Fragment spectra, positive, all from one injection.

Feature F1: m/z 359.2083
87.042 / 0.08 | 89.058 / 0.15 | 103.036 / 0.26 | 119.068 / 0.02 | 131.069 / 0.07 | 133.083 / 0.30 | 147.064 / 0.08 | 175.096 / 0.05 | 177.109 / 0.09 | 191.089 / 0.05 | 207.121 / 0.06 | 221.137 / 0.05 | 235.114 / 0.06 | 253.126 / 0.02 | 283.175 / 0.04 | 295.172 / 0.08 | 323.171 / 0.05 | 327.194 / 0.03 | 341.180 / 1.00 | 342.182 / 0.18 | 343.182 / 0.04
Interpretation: Reads as magnesium adduct ion (MgC17H35O4S+). Estimated probability 0.81. Observed at 146 s.

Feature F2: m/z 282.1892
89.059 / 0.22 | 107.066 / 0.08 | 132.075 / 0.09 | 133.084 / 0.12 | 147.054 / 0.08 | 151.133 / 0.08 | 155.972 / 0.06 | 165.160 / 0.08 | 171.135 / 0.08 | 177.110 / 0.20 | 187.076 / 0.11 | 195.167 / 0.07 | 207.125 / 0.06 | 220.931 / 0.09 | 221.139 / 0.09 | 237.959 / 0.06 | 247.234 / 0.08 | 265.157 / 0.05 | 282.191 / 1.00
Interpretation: Composition C12H28NO6+; not identified further. A better scan would help confirm this. Observed at 151 s.

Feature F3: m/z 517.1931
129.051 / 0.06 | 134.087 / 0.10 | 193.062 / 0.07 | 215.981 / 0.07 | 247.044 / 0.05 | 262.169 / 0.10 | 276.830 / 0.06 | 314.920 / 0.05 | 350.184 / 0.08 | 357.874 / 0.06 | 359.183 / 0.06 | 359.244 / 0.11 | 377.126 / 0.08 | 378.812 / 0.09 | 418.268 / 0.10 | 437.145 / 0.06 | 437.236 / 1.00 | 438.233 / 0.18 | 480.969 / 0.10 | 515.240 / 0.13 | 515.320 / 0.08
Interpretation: Tentative composition C18H38NaO13S+. Another ion of the same compound would help confirm this. Estimated probability 0.59. Observed at 152 s.
Peak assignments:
129.051: C4H10NaO3+
247.044: C9H11O8+
437.236: C18H38NaO10+ (loss of SO3)

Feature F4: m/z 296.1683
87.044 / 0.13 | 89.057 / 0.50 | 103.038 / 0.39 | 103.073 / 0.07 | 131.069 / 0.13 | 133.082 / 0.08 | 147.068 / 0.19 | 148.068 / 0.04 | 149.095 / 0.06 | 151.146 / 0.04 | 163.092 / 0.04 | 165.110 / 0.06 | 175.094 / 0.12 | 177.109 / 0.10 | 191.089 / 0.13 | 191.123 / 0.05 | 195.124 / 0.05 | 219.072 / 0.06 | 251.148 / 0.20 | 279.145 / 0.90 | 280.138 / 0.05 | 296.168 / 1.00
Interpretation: Tentative composition C12H26NO7+. A better scan would help confirm this. Estimated probability 0.72. Observed at 152 s.
Peak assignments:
87.044: C4H7O2+
103.038: C4H7O3+
149.095: C10H13O+
251.148: C11H23O6+ (loss of CH3NO)
279.145: C12H23O7+ (loss of NH3)
280.138: C11H22NO7+ (loss of CH4)
296.168: C12H26NO7+ precursor

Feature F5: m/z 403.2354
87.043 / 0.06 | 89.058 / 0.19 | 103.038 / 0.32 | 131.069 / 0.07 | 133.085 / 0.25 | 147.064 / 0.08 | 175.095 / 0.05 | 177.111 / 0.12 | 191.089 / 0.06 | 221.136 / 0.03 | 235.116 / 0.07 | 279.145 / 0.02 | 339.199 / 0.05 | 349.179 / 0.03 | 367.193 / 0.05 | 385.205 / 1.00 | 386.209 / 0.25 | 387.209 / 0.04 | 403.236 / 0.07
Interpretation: Reads as magnesium adduct ion (MgC14H36N4O6Na+). Estimated probability 0.73. Observed at 156 s.

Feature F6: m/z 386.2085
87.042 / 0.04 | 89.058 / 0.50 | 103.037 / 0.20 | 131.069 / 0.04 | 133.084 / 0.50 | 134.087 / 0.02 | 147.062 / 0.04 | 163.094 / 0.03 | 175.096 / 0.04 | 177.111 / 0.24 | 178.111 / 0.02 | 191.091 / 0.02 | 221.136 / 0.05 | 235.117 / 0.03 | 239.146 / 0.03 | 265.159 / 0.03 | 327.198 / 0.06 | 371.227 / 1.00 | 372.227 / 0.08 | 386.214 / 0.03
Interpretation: Reads as magnesium adduct ion (MgC13H34N2O9+). Estimated probability 0.74. Observed at 156 s.

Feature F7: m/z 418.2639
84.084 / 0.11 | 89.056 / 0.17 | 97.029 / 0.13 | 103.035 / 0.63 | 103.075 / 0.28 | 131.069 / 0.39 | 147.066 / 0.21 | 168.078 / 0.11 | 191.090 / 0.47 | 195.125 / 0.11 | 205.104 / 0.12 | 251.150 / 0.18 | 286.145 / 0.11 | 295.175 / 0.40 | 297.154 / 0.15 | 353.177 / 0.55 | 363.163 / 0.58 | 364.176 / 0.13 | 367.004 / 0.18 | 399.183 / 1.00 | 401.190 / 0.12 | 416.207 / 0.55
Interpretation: Low-mass fragments fit 97.029 C5H5O2+. Formula: undetermined. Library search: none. Observed at 159 s.

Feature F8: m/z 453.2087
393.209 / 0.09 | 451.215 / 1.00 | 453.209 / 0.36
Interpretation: Tentative composition C18H38KO10+. Another ion of the same compound would help confirm this. Much of the strong signal is not assigned to this ion. Observed at 162 s.

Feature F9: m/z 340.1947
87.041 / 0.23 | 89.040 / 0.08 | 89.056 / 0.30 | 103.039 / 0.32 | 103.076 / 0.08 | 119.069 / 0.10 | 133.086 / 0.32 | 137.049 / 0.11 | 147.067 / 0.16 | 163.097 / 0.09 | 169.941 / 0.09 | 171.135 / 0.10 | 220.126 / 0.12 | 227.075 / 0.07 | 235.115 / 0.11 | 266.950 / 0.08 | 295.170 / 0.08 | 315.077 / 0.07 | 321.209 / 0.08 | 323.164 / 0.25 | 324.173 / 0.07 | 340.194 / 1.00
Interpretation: Tentative composition C14H30NO8+. A better scan would help confirm this. Observed at 164 s.

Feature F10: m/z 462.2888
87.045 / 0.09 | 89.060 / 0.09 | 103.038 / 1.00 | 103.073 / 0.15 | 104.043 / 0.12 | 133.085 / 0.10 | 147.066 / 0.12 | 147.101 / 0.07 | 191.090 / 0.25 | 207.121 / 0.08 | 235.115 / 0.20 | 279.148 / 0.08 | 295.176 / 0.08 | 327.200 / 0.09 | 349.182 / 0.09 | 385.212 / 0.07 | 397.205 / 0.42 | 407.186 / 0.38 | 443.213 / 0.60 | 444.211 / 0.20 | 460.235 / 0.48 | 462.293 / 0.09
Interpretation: Tentative composition C19H44NO11+. A better scan would help confirm this. Much of the strong signal is not assigned to this ion. Observed at 165 s.

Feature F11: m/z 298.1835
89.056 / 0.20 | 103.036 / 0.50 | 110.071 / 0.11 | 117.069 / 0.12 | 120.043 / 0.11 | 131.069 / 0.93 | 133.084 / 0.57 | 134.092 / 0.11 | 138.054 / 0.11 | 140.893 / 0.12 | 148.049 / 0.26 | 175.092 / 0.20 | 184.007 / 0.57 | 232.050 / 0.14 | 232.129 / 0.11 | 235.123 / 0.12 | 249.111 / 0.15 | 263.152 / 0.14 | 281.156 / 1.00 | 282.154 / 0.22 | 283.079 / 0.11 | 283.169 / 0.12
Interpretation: Neutral losses: NH3 to 281.156. Formula: undetermined. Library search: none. Observed at 167 s.

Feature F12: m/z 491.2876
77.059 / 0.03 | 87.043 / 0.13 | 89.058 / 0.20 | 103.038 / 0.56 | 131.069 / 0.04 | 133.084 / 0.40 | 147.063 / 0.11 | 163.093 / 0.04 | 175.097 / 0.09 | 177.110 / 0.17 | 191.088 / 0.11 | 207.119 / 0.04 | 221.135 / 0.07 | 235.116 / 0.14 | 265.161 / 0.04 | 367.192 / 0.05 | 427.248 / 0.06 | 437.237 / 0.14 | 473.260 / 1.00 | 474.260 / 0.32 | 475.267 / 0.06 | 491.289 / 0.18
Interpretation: Neutral losses: NH3 to 474.260. Low-mass fragments fit 87.043 C4H7O2+. Formula: undetermined. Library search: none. Observed at 170 s.

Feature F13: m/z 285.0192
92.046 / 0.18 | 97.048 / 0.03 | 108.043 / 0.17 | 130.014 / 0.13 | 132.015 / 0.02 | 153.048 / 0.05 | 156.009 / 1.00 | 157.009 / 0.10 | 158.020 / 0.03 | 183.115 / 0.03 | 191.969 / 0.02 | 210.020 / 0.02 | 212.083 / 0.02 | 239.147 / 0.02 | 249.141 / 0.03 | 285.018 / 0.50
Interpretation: Likely Sulfachloropyridazine, Nc1ccc(S(=O)(=O)Nc2ccc(Cl)nn2)cc1 (C10H9ClN4O2S, [M+H]+). Class: Benzene and substituted derivatives. Estimated probability 0.89. Observed at 171 s.
Ranked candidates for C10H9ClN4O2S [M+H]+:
Sulfachloropyridazine, Nc1ccc(S(=O)(=O)Nc2ccc(Cl)nn2)cc1 (0.89)
Sulfaclozine, Nc1ccc(S(=O)(=O)Nc2cncc(Cl)n2)cc1 (0.04)
none of these (0.07)
Peak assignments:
153.048: C7H9N2S+
156.009: C4H4N4OS+•
285.018: C10H10ClN4O2S+ precursor

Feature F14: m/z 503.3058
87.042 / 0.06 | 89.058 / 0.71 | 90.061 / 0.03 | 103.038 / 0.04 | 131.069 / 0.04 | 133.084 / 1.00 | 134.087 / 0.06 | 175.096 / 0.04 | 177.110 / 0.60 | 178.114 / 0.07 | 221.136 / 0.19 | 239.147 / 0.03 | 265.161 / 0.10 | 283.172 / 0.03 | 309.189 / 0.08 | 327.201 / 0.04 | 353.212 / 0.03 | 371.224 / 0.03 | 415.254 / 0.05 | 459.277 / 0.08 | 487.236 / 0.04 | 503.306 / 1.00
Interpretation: Composition C22H47O12+; not identified further. A better scan would help confirm this. Much of the strong signal is not assigned to this ion. Observed at 171 s.

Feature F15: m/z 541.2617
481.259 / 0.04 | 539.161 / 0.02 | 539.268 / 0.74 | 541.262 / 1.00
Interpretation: Tentative composition C22H46KO12+. Another ion of the same compound would help confirm this. Observed at 172 s.

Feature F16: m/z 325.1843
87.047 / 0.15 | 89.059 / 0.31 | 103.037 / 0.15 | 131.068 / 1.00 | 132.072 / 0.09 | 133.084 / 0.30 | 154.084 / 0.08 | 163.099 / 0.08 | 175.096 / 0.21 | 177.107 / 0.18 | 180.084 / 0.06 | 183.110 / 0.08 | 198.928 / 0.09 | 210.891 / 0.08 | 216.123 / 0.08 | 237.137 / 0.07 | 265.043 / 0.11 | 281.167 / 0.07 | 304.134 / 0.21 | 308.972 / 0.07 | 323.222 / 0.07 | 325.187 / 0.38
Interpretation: Tentative composition C14H29O8+. Much of the strong signal is not assigned to this ion. Observed at 176 s.

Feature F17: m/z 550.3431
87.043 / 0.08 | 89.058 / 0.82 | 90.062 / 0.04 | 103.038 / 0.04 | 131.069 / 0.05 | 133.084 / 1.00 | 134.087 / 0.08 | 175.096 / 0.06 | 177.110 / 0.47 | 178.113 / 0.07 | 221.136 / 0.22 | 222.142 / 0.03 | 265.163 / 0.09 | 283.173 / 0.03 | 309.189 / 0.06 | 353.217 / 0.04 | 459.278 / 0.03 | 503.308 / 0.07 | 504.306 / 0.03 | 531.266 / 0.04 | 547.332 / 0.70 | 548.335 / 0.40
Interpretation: Composition C23H52NO13+; not identified further. A better scan would help confirm this. Much of the strong signal is not assigned to this ion. Observed at 176 s.

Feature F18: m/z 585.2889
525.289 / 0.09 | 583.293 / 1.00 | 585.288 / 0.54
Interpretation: Tentative composition C24H50KO13+. Another ion of the same compound would help confirm this. Much of the strong signal is not assigned to this ion. Observed at 178 s.

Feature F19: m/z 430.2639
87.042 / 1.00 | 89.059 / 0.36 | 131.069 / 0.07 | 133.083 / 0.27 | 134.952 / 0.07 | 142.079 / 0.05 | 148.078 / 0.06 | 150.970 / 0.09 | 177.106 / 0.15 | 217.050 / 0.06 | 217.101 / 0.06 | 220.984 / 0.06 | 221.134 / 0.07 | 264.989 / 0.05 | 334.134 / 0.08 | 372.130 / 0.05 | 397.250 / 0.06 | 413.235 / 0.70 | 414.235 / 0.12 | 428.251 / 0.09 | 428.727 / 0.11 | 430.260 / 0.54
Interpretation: Neutral losses: NH3 to 413.235. Low-mass fragments fit 89.059 C4H9O2+. Commonly read as 89.059 (polyethylene glycol unit), though other structures fit. Formula: undetermined. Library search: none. Observed at 180 s.

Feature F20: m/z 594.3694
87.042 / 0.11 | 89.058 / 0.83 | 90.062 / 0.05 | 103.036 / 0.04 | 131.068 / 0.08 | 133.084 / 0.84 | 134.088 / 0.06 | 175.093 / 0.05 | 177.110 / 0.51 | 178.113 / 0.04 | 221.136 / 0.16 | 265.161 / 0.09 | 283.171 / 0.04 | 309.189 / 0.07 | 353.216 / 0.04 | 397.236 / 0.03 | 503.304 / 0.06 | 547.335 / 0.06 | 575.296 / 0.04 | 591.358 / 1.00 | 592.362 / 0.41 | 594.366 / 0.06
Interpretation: Tentative composition C25H56NO14+. A better scan would help confirm this. Much of the strong signal is not assigned to this ion. Observed at 180 s.

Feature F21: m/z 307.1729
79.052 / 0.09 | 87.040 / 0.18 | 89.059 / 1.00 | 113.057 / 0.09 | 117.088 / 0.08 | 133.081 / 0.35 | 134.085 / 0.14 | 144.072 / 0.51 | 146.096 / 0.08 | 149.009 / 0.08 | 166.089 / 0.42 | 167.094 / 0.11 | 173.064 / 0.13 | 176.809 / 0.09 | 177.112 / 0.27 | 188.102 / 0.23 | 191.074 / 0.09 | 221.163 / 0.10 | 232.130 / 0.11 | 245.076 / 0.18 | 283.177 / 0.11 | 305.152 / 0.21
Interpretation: Low-mass fragments fit 89.059 C4H9O2+. Commonly read as 89.059 (polyethylene glycol unit), though other structures fit. Formula: undetermined. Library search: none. Observed at 182 s.

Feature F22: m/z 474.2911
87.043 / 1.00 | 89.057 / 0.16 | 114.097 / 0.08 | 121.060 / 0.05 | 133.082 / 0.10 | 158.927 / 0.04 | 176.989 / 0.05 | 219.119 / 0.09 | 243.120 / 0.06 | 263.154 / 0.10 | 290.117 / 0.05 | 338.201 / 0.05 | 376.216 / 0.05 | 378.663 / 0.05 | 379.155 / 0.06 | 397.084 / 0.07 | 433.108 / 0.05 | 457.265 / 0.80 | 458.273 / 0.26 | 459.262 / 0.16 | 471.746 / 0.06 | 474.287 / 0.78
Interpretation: C20H44NO11+; most likely C20H40O11 as [M+NH4]+. No structure assigned. A better scan would help confirm this. Estimated probability 0.80. Observed at 184 s.
Ranked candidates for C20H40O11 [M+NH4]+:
CC(=O)OCCOCCOCCOCCOCCOCCOCCOCCOCCO (in silico) (0.16)
none of these (0.84)
Peak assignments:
87.043: C4H7O2+
457.265: C20H41O11+ (loss of NH3)
474.287: C20H44NO11+ precursor

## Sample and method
Species: Homo sapiens
MS platform: maXis impact HD
Study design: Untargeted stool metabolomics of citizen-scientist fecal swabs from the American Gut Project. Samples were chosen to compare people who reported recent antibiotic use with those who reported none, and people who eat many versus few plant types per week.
Extract: 90% ethanol-water
Method: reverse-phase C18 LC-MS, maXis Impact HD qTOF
Material: stool (fecal swab)
Data set: American Gut Phase 1 - Metabolomics
